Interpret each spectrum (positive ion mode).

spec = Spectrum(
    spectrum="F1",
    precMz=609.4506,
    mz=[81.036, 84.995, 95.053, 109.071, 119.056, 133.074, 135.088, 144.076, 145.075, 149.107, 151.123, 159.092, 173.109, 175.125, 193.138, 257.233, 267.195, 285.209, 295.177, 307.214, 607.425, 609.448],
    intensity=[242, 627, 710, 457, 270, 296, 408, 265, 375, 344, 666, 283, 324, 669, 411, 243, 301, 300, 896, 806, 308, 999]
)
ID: By mass alone: 151.123 C9H15N2+, 149.107 C9H13N2+, 145.075 C9H9N2+. Retention time: 8.8 min.

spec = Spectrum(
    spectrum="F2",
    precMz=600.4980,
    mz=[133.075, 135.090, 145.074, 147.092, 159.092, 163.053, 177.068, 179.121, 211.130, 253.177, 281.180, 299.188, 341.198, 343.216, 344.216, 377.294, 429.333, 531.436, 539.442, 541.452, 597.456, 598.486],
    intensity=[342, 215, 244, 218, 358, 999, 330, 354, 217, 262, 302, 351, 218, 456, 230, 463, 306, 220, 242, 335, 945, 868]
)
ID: No confident match or formula. Retention time: 10.5 min.

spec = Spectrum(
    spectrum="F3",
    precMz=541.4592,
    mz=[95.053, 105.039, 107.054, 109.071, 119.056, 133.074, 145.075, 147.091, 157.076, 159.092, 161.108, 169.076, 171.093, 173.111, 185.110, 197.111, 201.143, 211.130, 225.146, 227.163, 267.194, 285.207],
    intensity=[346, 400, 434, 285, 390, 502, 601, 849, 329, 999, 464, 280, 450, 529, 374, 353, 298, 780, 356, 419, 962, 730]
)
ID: By mass alone: 161.108 C10H13N2+. Retention time: 9.8 min.

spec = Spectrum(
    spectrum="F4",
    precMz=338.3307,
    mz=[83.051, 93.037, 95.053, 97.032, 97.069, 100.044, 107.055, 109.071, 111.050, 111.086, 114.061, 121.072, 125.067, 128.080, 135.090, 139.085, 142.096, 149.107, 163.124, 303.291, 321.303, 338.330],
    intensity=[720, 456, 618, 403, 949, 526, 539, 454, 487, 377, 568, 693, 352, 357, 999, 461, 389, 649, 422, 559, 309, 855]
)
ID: Losses from the precursor: NH3 to 321.303. Retention time: 8.7 min.

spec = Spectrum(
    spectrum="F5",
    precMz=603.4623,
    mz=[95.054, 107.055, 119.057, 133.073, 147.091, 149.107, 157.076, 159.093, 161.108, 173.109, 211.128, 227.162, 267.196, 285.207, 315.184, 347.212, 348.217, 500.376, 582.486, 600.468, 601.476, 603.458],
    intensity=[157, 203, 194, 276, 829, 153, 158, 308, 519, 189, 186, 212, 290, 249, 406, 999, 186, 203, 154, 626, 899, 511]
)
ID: By mass alone: 161.108 C10H13N2+. Retention time: 10.2 min.

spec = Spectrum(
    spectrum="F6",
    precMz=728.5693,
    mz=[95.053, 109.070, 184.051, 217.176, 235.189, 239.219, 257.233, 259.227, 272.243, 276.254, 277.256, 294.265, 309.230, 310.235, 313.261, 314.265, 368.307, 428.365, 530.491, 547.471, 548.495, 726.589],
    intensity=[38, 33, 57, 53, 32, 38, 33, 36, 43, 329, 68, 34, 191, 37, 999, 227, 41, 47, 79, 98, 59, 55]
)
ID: Tentatively the lipid HexCer 35:2;O3 (C41H77NO9, [M+H]+). Confidence 0.54. Retention time: 9.3 min.
Assigned peaks: 547.471 = C35H63O4+ | 309.230 = C18H31NO3+•

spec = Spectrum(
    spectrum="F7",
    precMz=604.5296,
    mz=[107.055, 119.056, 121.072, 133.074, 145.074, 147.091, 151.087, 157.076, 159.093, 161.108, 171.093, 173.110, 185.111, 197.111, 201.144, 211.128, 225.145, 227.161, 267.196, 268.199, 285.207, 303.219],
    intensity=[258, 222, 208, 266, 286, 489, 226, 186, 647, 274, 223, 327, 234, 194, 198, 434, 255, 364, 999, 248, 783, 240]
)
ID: By mass alone: 161.108 C10H13N2+, 151.087 C8H11N2O+. Retention time: 10.1 min.

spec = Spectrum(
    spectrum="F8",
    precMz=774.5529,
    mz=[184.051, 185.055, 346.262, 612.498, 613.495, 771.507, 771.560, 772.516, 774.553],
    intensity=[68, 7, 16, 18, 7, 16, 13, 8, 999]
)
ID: Likely the lipid HexCer 37:4;O3 (C43H77NO9, [M+Na]+). A better scan would help confirm this. Confidence 0.75. Retention time: 9.3 min.
Assigned peaks: 774.553 = C43H77NNaO9+ (precursor) | 184.051 = C12H8O2+•

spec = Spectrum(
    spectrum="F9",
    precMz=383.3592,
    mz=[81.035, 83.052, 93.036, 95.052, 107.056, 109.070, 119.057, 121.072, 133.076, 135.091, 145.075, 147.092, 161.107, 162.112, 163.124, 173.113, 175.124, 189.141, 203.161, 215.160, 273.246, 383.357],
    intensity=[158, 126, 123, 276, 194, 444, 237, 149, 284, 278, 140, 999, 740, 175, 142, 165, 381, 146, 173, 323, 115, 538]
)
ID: By mass alone: 161.107 C10H13N2+. Retention time: 10.5 min.

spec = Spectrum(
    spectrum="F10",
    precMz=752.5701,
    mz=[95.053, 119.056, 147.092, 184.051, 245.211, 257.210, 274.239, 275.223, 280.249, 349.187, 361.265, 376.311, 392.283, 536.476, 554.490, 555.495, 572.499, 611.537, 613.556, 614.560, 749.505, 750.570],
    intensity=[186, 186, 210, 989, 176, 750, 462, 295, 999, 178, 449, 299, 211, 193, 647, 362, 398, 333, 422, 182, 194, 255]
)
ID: Best ion formula, uncertain: C43H78NO9+. Retention time: 9.4 min.

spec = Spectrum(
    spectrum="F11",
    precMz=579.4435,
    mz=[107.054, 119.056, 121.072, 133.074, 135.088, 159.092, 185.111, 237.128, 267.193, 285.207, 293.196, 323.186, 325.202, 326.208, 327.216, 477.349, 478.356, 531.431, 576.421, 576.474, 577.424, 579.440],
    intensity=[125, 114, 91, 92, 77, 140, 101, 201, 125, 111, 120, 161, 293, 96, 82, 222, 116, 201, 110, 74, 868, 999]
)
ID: No annotation. Retention time: 9.8 min.

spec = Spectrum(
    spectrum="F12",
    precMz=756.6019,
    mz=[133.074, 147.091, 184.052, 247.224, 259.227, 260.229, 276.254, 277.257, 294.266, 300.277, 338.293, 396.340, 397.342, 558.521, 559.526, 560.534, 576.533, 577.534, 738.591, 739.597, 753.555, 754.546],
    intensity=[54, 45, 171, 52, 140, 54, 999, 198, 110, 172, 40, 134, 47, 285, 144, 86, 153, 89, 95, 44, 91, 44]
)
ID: Best ion formula, uncertain: C43H82NO9+. A better scan would help confirm this. Confidence 0.73. Retention time: 9.9 min.
Assigned peaks: 577.534 = C41H69O+ | 576.533 = C37H70NO3+ | 396.340 = C28H44O+• | 276.254 = C15H34NO3+ | 259.227 = C15H31O3+ | 184.052 = C12H8O2+•

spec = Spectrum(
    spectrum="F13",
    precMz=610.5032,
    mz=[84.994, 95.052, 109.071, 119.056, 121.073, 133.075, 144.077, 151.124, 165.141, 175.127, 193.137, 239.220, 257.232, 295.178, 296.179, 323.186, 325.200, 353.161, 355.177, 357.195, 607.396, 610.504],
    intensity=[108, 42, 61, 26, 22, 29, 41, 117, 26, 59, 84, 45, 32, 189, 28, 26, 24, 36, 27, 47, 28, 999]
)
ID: By mass alone: 144.077 C5H10N3O2+. Retention time: 8.8 min.

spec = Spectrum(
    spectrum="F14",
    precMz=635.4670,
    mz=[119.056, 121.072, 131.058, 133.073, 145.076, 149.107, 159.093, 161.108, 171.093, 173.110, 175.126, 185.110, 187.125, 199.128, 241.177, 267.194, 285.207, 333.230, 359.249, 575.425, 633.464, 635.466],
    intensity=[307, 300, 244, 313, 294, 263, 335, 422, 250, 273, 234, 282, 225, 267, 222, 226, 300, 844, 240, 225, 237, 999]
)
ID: By mass alone: 149.107 C9H13N2+, 145.076 C9H9N2+. Retention time: 8.9 min.

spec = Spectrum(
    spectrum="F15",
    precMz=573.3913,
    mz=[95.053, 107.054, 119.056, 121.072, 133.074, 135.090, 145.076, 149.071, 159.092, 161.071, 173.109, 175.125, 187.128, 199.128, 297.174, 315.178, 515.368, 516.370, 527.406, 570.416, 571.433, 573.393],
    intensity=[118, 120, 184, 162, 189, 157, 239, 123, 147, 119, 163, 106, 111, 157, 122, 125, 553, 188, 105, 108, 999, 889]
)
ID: By mass alone: 145.076 C9H9N2+. Retention time: 9.7 min.

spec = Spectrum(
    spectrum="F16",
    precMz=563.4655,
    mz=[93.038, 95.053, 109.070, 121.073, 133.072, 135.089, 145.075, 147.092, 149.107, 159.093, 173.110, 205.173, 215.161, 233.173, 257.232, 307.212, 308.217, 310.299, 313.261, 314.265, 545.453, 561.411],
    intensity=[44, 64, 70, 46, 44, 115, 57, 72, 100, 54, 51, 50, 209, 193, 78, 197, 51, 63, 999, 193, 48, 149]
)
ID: By mass alone: 149.107 C9H13N2+. Tentative formulas, best first: C30H63N2O7+, score 0.30. Retention time: 8.9 min.

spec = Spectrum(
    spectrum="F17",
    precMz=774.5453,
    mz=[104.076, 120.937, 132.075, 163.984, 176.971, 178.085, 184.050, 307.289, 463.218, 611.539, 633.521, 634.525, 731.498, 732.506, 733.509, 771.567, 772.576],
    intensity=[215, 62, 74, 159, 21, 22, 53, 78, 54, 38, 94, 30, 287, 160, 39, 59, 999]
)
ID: Best ion formula, uncertain: C45H77NO7P+. A better scan would help confirm this. Retention time: 10.8 min.

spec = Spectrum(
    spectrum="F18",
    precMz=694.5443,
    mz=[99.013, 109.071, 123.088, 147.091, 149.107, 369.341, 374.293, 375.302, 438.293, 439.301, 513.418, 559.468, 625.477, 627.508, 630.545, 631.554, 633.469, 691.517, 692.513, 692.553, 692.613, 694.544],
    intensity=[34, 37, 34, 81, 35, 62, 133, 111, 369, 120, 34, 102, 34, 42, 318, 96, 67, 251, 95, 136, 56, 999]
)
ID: Likely inorganic or metal-containing ion. A better scan would help confirm this. Confidence 0.75. Retention time: 10.8 min.

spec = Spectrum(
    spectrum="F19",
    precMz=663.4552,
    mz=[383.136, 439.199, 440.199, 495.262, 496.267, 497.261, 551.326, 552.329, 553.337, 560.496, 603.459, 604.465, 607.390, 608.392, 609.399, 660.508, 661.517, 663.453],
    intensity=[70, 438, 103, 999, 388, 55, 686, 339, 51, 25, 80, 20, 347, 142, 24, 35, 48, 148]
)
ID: Ion formula C42H64O4P+; adduct and structure open. A better scan would help confirm this. Retention time: 11.0 min.

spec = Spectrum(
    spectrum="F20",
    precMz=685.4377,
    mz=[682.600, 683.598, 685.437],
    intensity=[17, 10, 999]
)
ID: Ion formula C42H63NaO4P+; adduct and structure open. This ion alone may not settle the call. Retention time: 11.0 min.

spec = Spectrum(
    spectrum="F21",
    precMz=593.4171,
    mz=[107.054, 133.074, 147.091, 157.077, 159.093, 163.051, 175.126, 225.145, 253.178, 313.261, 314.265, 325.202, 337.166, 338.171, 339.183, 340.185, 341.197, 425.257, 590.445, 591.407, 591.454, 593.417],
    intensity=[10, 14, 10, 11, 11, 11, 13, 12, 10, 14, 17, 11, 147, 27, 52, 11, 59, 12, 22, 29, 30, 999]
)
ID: Unassigned. Retention time: 9.7 min.

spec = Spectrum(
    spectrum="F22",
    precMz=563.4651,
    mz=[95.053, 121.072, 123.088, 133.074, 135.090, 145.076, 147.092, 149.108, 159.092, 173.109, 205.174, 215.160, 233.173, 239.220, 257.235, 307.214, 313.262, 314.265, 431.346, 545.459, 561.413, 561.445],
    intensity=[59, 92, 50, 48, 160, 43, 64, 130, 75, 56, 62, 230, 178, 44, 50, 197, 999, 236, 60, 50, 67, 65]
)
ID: By mass alone: 149.108 C9H13N2+. Retention time: 9.6 min.

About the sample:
Organism: Sarcophyton glaucum
MS platform: maXis
Sample metadata: setting: Short Drop-Off; extract: dichloromethane-methanol (1:1); strain: S. glaucum clade D; latitude and longitude as deposited: 7.27 N, 134.53 E; method: C18 reverse phase, ESI positive, maXis; material: soft coral crude extract
Study: Sarcophyton coral samples from Palau
Keywords: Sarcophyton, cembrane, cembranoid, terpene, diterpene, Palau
